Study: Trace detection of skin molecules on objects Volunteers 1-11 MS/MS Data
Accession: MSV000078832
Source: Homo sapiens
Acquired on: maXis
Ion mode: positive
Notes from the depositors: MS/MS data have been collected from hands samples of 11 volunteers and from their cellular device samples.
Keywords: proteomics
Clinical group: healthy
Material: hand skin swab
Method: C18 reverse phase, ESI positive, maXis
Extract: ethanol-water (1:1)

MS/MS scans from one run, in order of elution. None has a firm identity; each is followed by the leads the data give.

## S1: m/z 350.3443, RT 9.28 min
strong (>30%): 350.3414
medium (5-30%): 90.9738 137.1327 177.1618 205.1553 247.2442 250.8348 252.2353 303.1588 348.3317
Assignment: Not annotated.

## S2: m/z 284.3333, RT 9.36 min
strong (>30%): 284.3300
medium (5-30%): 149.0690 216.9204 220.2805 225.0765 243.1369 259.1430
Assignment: Best ion formula, uncertain: C19H42N+.

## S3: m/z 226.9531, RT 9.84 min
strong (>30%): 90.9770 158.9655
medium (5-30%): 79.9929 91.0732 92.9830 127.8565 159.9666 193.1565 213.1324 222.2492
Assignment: Reads as inorganic or metal-containing ion. Confidence 0.80.
